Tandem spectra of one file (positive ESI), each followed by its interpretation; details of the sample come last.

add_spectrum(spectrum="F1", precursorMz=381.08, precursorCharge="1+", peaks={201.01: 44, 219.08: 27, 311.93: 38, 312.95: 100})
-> Reads as inorganic or metal-containing ion. This scan alone may not settle the call. Observed at 399 s. Energy setting: 35.

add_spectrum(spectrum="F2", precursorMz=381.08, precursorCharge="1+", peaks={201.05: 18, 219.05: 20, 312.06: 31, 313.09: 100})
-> Reads as inorganic or metal-containing ion. This scan alone may not settle the call. Observed at 400 s. Energy setting: 35.

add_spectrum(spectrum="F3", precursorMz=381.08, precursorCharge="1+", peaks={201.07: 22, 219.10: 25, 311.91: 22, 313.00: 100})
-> Reads as inorganic or metal-containing ion. This scan alone may not settle the call. Observed at 402 s. Energy setting: 35.

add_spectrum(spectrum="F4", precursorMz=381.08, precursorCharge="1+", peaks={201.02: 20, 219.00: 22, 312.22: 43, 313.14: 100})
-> Reads as inorganic or metal-containing ion. This scan alone may not settle the call. Observed at 403 s. Energy setting: 35.

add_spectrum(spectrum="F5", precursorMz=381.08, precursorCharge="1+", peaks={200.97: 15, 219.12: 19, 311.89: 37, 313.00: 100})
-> Reads as inorganic or metal-containing ion. This scan alone may not settle the call. Observed at 404 s. Energy setting: 35.

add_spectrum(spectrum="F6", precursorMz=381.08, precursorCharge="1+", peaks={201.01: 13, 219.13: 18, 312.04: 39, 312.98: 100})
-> Reads as inorganic or metal-containing ion. This scan alone may not settle the call. Observed at 406 s. Energy setting: 35.

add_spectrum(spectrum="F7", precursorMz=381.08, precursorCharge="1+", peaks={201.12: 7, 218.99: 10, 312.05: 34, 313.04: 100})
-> Reads as inorganic or metal-containing ion. This scan alone may not settle the call. Observed at 410 s. Energy setting: 35.

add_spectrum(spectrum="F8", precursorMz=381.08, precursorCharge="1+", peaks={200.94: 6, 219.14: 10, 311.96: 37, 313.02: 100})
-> Reads as inorganic or metal-containing ion. This scan alone may not settle the call. Observed at 412 s. Energy setting: 35.

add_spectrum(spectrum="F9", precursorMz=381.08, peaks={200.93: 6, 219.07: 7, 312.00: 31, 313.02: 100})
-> Reads as inorganic or metal-containing ion. This scan alone may not settle the call. Observed at 414 s. Energy setting: 35.

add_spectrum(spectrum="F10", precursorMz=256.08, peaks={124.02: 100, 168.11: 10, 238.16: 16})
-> Ion formula probably C11H14NO6+. This scan alone may not settle the call. Observed at 419 s. Energy setting: 35.

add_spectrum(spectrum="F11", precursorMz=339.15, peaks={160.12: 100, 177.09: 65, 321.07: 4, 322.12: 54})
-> Ion C16H23N2O6+, likely [M+H]+ of C16H22N2O6; structure open. This scan alone may not settle the call. Observed at 436 s. Energy setting: 35.
Chance of each structure for C16H22N2O6 [M+H]+: NCCc1c[nH]c2ccc(OC3OC(CO)C(O)C(O)C3O)cc12 (in silico) (0.08); NCCc1cn(C2CC(O)C(O)C(O)(CO)O2)c2ccc(O)cc12 (0.03); none of these (0.89)

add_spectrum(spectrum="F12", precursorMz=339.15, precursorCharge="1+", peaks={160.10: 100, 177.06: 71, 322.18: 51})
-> Composition C16H23N2O6+; not identified further. This scan alone may not settle the call. Observed at 438 s. Energy setting: 35.

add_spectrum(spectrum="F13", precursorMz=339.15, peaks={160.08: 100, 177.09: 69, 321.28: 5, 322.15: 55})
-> Composition C16H23N2O6+; not identified further. This scan alone may not settle the call. Observed at 439 s. Energy setting: 35.

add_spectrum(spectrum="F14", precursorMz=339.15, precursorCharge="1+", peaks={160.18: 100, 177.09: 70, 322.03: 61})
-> Composition C16H23N2O6+; not identified further. This scan alone may not settle the call. Observed at 441 s. Energy setting: 35.

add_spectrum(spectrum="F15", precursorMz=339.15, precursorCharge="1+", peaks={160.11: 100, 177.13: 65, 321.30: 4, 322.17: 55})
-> Composition C16H23N2O6+; not identified further. This scan alone may not settle the call. Observed at 442 s. Energy setting: 35.

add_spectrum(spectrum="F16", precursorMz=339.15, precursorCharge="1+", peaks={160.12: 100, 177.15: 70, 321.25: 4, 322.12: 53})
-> Ion C16H23N2O6+, likely [M+H]+ of C16H22N2O6; structure open. This scan alone may not settle the call. Observed at 445 s. Energy setting: 35.
Chance of each structure for C16H22N2O6 [M+H]+: NCCc1c[nH]c2ccc(OC3OC(CO)C(O)C(O)C3O)cc12 (in silico) (0.08); NCCc1cn(C2CC(O)C(O)C(O)(CO)O2)c2ccc(O)cc12 (0.03); none of these (0.89)

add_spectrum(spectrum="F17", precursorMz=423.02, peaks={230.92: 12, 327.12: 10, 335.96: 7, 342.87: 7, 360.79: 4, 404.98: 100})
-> Reads as inorganic or metal-containing ion. Observed at 477 s. Energy setting: 35.

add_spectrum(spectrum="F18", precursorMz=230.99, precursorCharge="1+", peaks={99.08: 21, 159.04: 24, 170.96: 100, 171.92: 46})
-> Reads as inorganic or metal-containing ion. Observed at 480 s. Energy setting: 35.

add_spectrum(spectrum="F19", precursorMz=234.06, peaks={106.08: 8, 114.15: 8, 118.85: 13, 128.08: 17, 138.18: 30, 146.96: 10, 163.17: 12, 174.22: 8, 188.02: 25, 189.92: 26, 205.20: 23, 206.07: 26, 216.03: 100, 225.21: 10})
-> Ion formula probably C8H12NO7+. Another ion of the same compound would help confirm this. Observed at 481 s. Energy setting: 35.

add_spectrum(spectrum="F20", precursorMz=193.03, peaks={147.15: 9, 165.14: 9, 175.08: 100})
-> Ion formula probably C6H9O7+. This scan alone may not settle the call. Observed at 482 s. Energy setting: 35.

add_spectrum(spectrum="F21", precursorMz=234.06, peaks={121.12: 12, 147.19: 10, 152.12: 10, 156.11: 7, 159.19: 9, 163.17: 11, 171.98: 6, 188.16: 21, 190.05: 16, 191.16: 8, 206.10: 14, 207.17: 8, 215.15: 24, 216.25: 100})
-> Ion formula probably C8H12NO7+. Another ion of the same compound would help confirm this. Observed at 483 s. Energy setting: 35.

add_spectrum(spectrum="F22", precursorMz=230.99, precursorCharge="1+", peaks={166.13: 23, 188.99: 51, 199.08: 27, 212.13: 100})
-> Ion formula probably C6H8KO7+. Another ion of the same compound would help confirm this. Observed at 483 s. Energy setting: 35.

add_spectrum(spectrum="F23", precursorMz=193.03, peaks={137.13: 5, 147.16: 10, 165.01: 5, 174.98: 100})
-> Ion formula probably C6H9O7+. This scan alone may not settle the call. Observed at 484 s. Energy setting: 35.

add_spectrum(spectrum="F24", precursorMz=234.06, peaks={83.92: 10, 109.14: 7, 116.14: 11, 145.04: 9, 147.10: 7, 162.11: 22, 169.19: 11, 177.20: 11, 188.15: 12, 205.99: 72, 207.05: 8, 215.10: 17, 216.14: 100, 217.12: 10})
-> Ion formula probably C8H12NO7+. Another ion of the same compound would help confirm this. Observed at 485 s. Energy setting: 35.

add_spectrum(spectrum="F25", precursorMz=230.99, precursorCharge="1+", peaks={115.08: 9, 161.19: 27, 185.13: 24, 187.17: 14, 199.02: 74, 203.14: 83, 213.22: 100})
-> Ion formula probably C6H8KO7+. Another ion of the same compound would help confirm this. Observed at 485 s. Energy setting: 35.

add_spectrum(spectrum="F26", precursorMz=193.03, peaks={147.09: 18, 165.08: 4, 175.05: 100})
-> Ion formula probably C6H9O7+. This scan alone may not settle the call. Observed at 486 s. Energy setting: 35.

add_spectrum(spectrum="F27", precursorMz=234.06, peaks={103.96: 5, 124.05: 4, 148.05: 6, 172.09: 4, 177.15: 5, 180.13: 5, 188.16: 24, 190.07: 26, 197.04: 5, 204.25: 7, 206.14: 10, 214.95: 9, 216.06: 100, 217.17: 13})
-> Ion formula probably C8H12NO7+. Another ion of the same compound would help confirm this. Observed at 487 s. Energy setting: 35.

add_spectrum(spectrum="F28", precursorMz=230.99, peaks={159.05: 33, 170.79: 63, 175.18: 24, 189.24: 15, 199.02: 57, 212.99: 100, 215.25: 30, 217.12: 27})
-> Ion formula probably C6H8KO7+. Another ion of the same compound would help confirm this. Observed at 487 s. Energy setting: 35.

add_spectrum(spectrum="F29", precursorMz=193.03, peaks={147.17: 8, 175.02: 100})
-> Ion formula probably C6H9O7+. This scan alone may not settle the call. Observed at 487 s. Energy setting: 35.

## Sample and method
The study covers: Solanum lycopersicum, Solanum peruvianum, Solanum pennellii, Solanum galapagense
Acquired on: LTQ-FT (Thermo Fisher Scientific)
This injection: organism: Solanum pennellii; cultivar: LA0716; tissue: fruit
Project: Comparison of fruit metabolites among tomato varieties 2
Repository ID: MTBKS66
